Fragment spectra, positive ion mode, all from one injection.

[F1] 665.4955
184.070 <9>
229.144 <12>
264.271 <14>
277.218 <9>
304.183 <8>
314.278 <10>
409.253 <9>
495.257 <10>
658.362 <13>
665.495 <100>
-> Tentative composition C35H71NO8P+. What was isolated is the M+1 isotope of that ion. RT 567 s.

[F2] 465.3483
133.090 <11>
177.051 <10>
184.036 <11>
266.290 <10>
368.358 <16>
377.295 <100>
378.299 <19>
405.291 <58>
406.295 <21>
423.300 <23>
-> Tentative composition C30H45N2O2+. (p = 0.52). RT 580 s.
Fragment ions: 423.300: C27H39N2O2+ (C3H6 lost); 405.291: C27H37N2O+ (C3H8O lost); 377.295: C26H37N2+ (C4H8O2 lost)

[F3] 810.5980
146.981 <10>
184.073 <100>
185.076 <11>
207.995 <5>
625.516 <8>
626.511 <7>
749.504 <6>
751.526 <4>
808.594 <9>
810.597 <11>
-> Tentatively the lipid PC 38:4 (C46H84NO8P, [M+H]+). This scan alone may not settle the call. (p = 0.69). RT 585 s.
Fragment ions: 751.526: C43H76O8P+ (C3H9N lost)

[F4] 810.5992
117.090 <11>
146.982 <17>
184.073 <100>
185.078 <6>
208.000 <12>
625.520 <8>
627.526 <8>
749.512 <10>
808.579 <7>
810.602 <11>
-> Probably PC 38:4, C46H84NO8P, as [M+H]+. (p = 0.82). RT 606 s.
Fragment ions: 810.602: precursor; 625.520: C41H69O4+; 208.000: C5H7NO6P+; 117.090: C6H13O2+

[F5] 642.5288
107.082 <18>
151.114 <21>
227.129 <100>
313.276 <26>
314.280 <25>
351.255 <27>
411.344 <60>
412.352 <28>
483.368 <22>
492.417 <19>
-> Not annotated. RT 613 s.

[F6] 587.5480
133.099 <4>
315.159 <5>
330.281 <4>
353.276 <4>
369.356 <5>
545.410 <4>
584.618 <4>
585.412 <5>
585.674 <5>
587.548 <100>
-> Ion formula C36H72N2NaO2+; adduct and structure open. Another ion of the same compound would help confirm this. RT 617 s.

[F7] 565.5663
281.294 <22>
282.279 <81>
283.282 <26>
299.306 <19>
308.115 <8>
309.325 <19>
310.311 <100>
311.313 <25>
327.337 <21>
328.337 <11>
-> Likely N-[2-(hexadecanoylamino)ethyl]octadecanamide, CCCCCCCCCCCCCCCCCC(=O)NCCNC(=O)CCCCCCCCCCCCCCC or a close isomer (C36H72N2O2, [M+H]+). (p = 0.74). RT 622 s.
Structure candidates for C36H72N2O2 [M+H]+, most likely first: N-[2-(hexadecanoylamino)ethyl]octadecanamide, CCCCCCCCCCCCCCCCCC(=O)NCCNC(=O)CCCCCCCCCCCCCCC 0.74; other 0.26
Fragment ions: 327.337: C20H43N2O+; 310.311: C20H40NO+; 309.325: C20H41N2+; 299.306: C18H39N2O+; 282.279: C18H36NO+; 281.294: C18H37N2+

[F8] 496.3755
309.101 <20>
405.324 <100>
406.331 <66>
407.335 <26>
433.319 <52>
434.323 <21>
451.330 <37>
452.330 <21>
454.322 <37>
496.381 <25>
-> Ion formula C30H51NNaO3+; adduct and structure open. Another ion of the same compound would help confirm this. Much of the strong signal is not assigned to this ion. RT 625 s.

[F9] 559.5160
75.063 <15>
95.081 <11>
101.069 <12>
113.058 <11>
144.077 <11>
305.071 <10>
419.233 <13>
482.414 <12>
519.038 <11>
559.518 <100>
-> Tentative composition C34H68N2NaO2+. Another ion of the same compound would help confirm this. RT 626 s.

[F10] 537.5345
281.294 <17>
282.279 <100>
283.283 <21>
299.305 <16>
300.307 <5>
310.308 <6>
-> Likely formula C34H68N2O2 ([M+H]+, ion C34H69N2O2+). This scan alone may not settle the call. (p = 0.70). RT 629 s.
Structure candidates for C34H68N2O2 [M+H]+, most likely first: N-[2-(hexadecanoylamino)ethyl]hexadecanamide, CCCCCCCCCCCCCCCC(=O)NCCNC(=O)CCCCCCCCCCCCCCC 0.24; 2-hexyl-N-[2-(2-hexyldecanoylamino)ethyl]decanamide, CCCCCCCCC(CCCCCC)C(=O)NCCNC(=O)C(CCCCCC)CCCCCCCC 0.03; other 0.73
Fragment ions: 310.308: C20H40NO+; 299.305: C18H39N2O+; 282.279: C18H36NO+; 281.294: C18H37N2+

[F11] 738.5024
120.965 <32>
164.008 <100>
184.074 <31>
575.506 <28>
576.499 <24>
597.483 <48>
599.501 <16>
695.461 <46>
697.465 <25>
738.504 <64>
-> Tentative composition C39H74NNaO8P+. (p = 0.75). RT 631 s.
Fragment ions: 738.504: precursor; 695.461: C37H69NaO8P+ (C2H5N lost); 599.501: C37H68NaO4+; 575.506: C37H67O4+; 164.008: C2H8NNaO4P+

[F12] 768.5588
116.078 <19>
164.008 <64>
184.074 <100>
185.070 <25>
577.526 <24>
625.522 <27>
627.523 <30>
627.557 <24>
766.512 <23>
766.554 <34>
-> Likely formula C43H78NO8P ([M+H]+, ion C43H79NO8P+). This scan alone may not settle the call. (p = 0.70). RT 634 s.
Fragment ions: 625.522: C41H69O4+; 577.526: C34H74O4P+

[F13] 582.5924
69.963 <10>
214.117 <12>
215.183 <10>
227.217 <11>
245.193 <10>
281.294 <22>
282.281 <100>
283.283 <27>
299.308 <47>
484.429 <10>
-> Ion formula C36H76N3O2+; adduct and structure open. Another ion of the same compound would help confirm this. RT 637 s.

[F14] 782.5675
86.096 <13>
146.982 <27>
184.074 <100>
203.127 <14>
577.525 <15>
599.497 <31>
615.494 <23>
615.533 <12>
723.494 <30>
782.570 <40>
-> Tentative composition C42H82NNaO8P+. (p = 0.75). RT 646 s.
Fragment ions: 782.570: precursor; 723.494: C39H73NaO8P+ (C3H9N lost); 203.127: C10H19O4+; 146.982: C2H5NaO4P+; 86.096: C5H12N+

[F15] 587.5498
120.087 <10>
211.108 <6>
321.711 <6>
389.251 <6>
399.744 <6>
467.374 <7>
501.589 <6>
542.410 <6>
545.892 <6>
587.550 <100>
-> Tentative composition C36H72N2NaO2+. Another ion of the same compound would help confirm this. RT 648 s.

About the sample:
Organism listed for the study: Homo sapiens
Instrument: maXis
Preparation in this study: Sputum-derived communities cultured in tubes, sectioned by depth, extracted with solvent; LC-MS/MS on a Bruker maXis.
Sample: material: sputum culture section
Project: 3D WinCF Tubes
Accession: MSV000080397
